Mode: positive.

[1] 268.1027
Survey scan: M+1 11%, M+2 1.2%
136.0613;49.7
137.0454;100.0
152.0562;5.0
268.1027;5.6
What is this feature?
Likely Adenosine, Nc1ncnc2c1ncn2C1OC(CO)C(O)C1O (C10H13N5O4, [M+H]+). Likely class: Purine nucleosides. Confidence 0.86. Eluted at 8.0 min. Collision energy 30.
Peak formulas, by exact mass: 136.0613 C5H6N5+ protonated adenine; 137.0454 C5H5N4O+; 152.0562 C5H6N5O+; 268.1027 C10H14N5O4+ (precursor)
Ranked candidates for C10H13N5O4 [M+H]+: Adenosine, Nc1ncnc2c1ncn2C1OC(CO)C(O)C1O: 0.86; something else: 0.14

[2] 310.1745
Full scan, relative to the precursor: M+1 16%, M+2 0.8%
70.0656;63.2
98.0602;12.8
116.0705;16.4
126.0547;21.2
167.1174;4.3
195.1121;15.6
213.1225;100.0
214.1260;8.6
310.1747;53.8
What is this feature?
Likely Pro-Pro-Pro, O=C(O)C1CCCN1C(=O)C1CCCN1C(=O)C1CCCN1 or a close isomer (C15H23N3O4, [M+H]+). Likely class: Polypeptides. Confidence 0.79. Eluted at 8.0 min. Collision energy 30.
Peak formulas, by exact mass: 70.0656 C4H8N+; 98.0602 C5H8NO+; 116.0705 C5H10NO2+; 126.0547 C6H8NO2+; 167.1174 C9H15N2O+; 195.1121 C10H15N2O2+; 213.1225 C10H17N2O3+ (C5H7NO lost); 310.1747 C15H24N3O4+ (precursor)
Ranked candidates for C15H23N3O4 [M+H]+: Pro-Pro-Pro, O=C(O)C1CCCN1C(=O)C1CCCN1C(=O)C1CCCN1: 0.79; something else: 0.21

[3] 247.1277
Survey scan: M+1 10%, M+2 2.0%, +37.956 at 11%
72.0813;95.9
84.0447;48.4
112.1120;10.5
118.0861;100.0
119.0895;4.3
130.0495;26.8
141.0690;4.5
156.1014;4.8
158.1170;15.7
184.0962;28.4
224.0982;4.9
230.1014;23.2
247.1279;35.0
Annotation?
Tentatively gamma-glutamylvaline, CC(C)C(NC(=O)CCC(N)C(=O)O)C(=O)O (C10H18N2O5, [M+H]+). Likely class: Carboxylic acids and derivatives. Confidence 0.69. Eluted at 8.0 min. Collision energy 30.
Peak formulas, by exact mass: 72.0813 C4H10N+; 84.0447 C4H6NO+; 112.1120 C7H14N+; 118.0861 C5H12NO2+; 130.0495 C5H8NO3+; 156.1014 C8H14NO2+ (C2H5NO3 lost); 158.1170 C8H16NO2+ (C2H3NO3 lost); 184.0962 C9H14NO3+ (CH5NO2 lost); 230.1014 C10H16NO5+ (NH3 lost); 247.1279 C10H19N2O5+ (precursor)
Ranked candidates for C10H18N2O5 [M+H]+: gamma-glutamylvaline, CC(C)C(NC(=O)CCC(N)C(=O)O)C(=O)O: 0.69; 2-amino-5-[[(1S)-1-carboxybutyl]amino]-5-oxopentanoic acid, CCCC(NC(=O)CCC(N)C(=O)O)C(=O)O: 0.04; something else: 0.27

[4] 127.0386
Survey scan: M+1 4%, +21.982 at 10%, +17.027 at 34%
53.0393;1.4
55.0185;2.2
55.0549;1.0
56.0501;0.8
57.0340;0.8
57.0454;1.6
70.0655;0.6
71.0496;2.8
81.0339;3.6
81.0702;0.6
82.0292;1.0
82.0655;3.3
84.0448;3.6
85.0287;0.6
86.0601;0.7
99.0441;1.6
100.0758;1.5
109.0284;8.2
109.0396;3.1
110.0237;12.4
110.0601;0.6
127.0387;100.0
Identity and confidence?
The ion is C6H7O3+. Eluted at 8.0 min. Collision energy 30.

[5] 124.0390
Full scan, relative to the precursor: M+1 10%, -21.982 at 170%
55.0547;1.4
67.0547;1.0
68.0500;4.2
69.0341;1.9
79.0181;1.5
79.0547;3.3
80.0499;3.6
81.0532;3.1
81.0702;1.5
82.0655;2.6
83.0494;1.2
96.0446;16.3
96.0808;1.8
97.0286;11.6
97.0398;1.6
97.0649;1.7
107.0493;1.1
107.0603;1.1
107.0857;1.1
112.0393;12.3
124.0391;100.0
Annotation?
Ion formula probably C6H6NO2+. Confidence 0.61. Eluted at 7.9 min. Collision energy 30.
Peak formulas, by exact mass: 68.0500 C4H6N+ (C2O2 lost); 69.0341 C4H5O+ (C2HNO lost); 79.0181 C5H3O+ (CH3NO lost); 80.0499 C5H6N+ (CO2 lost); 96.0446 C5H6NO+ (CO lost); 97.0286 C5H5O2+ (HCN lost); 124.0391 C6H6NO2+ (precursor)

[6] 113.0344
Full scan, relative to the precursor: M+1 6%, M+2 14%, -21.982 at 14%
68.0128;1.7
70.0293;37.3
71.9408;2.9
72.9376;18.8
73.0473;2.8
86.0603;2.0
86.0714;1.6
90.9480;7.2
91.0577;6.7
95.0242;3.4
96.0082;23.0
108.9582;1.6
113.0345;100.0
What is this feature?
Tentatively Uracil, O=c1cc[nH]c(=O)[nH]1 (C4H4N2O2, [M+H]+). Likely class: Diazines. Confidence 0.55. Eluted at 8.0 min. Collision energy 30.
Peak formulas, by exact mass: 68.0128 C3H2NO+ (CH3NO lost); 70.0293 C3H4NO+ (HNCO lost); 95.0242 C4H3N2O+ (H2O lost); 96.0082 C4H2NO2+ (NH3 lost); 113.0345 C4H5N2O2+ (precursor)
Ranked candidates for C4H4N2O2 [M+H]+: Uracil, O=c1cc[nH]c(=O)[nH]1: 0.55; something else: 0.45

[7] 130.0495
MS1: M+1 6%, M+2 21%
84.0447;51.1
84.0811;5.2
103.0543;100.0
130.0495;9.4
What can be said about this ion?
C5H8NO3+; most likely C5H7NO3 as [M+H]+. No structure assigned. Some main peaks are unassigned, so the spectrum may be mixed. Eluted at 8.1 min. Collision energy 30.

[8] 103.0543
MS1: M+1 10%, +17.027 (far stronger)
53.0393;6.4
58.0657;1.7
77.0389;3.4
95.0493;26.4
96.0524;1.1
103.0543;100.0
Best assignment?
The ion is C8H7+. Eluted at 8.1 min. Collision energy 30.

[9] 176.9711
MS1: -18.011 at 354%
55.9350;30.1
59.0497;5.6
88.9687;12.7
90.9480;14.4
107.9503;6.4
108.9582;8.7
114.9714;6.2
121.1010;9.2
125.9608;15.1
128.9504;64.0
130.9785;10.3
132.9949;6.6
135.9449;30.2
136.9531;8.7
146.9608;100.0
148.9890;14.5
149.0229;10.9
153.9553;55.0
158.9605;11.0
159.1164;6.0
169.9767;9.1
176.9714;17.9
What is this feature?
Reads as inorganic or metal-containing ion. Confidence 0.80. Eluted at 8.0 min. Collision energy 30.

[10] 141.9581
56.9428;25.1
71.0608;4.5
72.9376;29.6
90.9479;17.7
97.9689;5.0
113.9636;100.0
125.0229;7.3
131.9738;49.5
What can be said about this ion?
Reads as inorganic or metal-containing ion. Confidence 0.80. Eluted at 8.0 min. Collision energy 30.

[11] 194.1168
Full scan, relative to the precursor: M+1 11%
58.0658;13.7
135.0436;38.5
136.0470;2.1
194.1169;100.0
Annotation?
Tentatively (4-carboxyphenyl)methyl-trimethylazanium, C[N+](C)(C)Cc1ccc(C(=O)O)cc1 or a related isomer (C11H16NO2, [M]+). Confidence 0.52. Eluted at 8.0 min. Collision energy 30.
Peak formulas, by exact mass: 58.0658 C3H8N+; 135.0436 C8H7O2+ (C3H9N lost); 194.1169 C11H16NO2+ (precursor)
Ranked candidates for C11H16NO2 [M]+: (4-carboxyphenyl)methyl-trimethylazanium, C[N+](C)(C)Cc1ccc(C(=O)O)cc1: 0.48; (3-carboxyphenyl)methyl-trimethylazanium, C[N+](C)(C)Cc1cccc(C(=O)O)c1: 0.06; something else: 0.46

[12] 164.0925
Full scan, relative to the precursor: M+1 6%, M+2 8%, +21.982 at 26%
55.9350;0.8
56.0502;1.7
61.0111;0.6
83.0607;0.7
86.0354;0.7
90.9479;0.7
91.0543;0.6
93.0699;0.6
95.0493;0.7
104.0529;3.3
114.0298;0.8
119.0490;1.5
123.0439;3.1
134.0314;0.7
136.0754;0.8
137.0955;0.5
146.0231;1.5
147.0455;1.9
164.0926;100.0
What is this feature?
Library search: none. Formula: undetermined. Low-mass fragments fit 136.0754 C8H10NO+, 93.0699 C7H9+, 83.0607 C4H7N2+. Often a marker: 136.0754 (tyrosine immonium); isomers are possible. Eluted at 8.0 min. Collision energy 30.

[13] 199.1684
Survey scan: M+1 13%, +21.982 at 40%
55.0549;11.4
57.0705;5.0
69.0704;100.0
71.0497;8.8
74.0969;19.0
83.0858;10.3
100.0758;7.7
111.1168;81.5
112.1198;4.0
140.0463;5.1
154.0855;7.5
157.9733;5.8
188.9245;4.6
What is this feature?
C12H23O2+; most likely C12H22O2 as [M+H]+. No structure assigned. Confidence 0.88. Eluted at 8.0 min. Collision energy 30.
Peak formulas, by exact mass: 55.0549 C4H7+; 57.0705 C4H9+; 69.0704 C5H9+; 71.0497 C4H7O+; 83.0858 C6H11+; 111.1168 C8H15+ (C4H8O2 lost)

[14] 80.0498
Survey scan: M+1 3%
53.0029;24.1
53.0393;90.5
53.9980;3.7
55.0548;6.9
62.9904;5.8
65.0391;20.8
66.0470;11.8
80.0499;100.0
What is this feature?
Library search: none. Formula: undetermined. Mass differences fit HCN to 53.0393. Low-mass fragments fit 65.0391 C5H5+. Eluted at 7.9 min. Collision energy 30.

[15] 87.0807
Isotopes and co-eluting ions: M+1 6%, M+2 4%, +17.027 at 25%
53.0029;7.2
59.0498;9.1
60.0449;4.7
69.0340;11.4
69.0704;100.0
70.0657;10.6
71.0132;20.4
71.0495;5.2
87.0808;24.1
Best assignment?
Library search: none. Formula: undetermined. Mass differences fit H2O to 69.0704. Low-mass fragments fit 71.0495 C4H7O+, 69.0704 C5H9+. Eluted at 7.9 min. Collision energy 30.

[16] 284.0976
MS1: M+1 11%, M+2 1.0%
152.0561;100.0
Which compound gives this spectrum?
Tentatively Guanosine, Nc1nc2c(ncn2C2OC(CO)C(O)C2O)c(=O)[nH]1 or a related isomer (C10H13N5O5, [M+H]+). Likely class: Purine nucleosides. Confidence 0.51. Eluted at 8.0 min. Collision energy 30.
Peak formulas, by exact mass: 152.0561 C5H6N5O+
Ranked candidates for C10H13N5O5 [M+H]+: Guanosine, Nc1nc2c(ncn2C2OC(CO)C(O)C2O)c(=O)[nH]1: 0.12; Nc1c2ncn(C3OC(CO)C(O)C3O)c2nc[n+]1[O-]: 0.05; Crotonoside, Nc1nc(O)nc2c1ncn2C1OC(CO)C(O)C1O: 0.03; something else: 0.80

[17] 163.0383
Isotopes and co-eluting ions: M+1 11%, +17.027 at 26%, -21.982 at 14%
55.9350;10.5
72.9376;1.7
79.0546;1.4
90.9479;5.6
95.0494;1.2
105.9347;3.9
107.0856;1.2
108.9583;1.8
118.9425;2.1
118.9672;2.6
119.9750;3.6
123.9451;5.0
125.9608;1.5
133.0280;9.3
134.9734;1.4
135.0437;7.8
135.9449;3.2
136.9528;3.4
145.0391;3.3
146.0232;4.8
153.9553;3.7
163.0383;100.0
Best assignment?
The ion is C9H7O3+. Eluted at 7.9 min. Collision energy 30.

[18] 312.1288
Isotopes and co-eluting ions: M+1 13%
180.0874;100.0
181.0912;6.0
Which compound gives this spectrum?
C12H18N5O5+; most likely C12H17N5O5 as [M+H]+. No structure assigned. Likely class: Purine nucleosides. Confidence 0.83. Eluted at 8.1 min. Collision energy 30.
Peak formulas, by exact mass: 180.0874 C7H10N5O+
Ranked candidates for C12H17N5O5 [M+H]+: N2,N2-Dimethylguanosine, CN(C)c1nc2c(ncn2C2OC(CO)C(O)C2O)c(=O)[nH]1: 0.23; CCNc1nc2c(=O)[nH]cnc2n1C1OC(CO)C(O)C1O: 0.04; something else: 0.73

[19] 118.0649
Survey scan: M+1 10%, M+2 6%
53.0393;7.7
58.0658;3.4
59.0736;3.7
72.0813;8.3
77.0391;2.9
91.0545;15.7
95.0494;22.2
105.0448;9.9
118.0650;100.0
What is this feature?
The ion is C8H8N+. Eluted at 8.1 min. Collision energy 30.

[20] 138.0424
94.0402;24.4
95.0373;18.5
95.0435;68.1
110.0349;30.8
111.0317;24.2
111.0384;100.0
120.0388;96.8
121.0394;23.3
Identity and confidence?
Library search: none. Formula: undetermined. Low-mass fragments fit 110.0349 C4H4N3O+, 94.0402 C4H4N3+. The spectrum may be mixed. Eluted at 8.0 min. Collision energy 30.

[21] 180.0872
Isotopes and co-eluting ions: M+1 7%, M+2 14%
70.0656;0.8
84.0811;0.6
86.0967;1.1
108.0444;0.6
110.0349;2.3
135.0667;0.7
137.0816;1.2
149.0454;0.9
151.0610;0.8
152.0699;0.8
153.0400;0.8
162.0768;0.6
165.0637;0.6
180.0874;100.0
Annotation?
C7H10N5O+; most likely C7H9N5O as [M+H]+. No structure assigned. Likely class: Imidazopyrimidines. Confidence 0.87. Eluted at 8.0 min. Collision energy 30.
Peak formulas, by exact mass: 70.0656 C4H8N+; 84.0811 C5H10N+ (C2N4O lost); 110.0349 C4H4N3O+ (C3H6N2 lost); 135.0667 C6H7N4+ (CH3NO lost); 137.0816 C6H9N4+ (HNCO lost); 149.0454 C6H5N4O+ (CH5N lost); 151.0610 C6H7N4O+ (CH3N lost); 152.0699 C6H8N4O+•; 162.0768 C7H8N5+ (H2O lost); 165.0637 C6H7N5O+•; 180.0874 C7H10N5O+ (precursor)
Ranked candidates for C7H9N5O [M+H]+: CN(C)c1nc2nc[nH]c2c(=O)[nH]1: 0.48; 3-methyl-2-(methylamino)-7H-purin-6-one, CNc1nc(=O)c2[nH]cnc2n1C: 0.04; something else: 0.48

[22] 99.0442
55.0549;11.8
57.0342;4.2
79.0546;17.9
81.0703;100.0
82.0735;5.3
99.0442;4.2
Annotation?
C5H7O2+; most likely C5H6O2 as [M+H]+. No structure assigned. Some main peaks are unassigned, so the spectrum may be mixed. The spectrum may be mixed. Eluted at 8.0 min. Collision energy 30.

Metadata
Source: Homo sapiens
Sample: strain: RKO; time: 72 h pyruvate deprivation; treatment: nicotinamide 10 mM for 6 h, then pyruvate deprivation; method: positive mode, HSS T3 reversed phase; material: colorectal cancer cells; genotype: wild-type
Study: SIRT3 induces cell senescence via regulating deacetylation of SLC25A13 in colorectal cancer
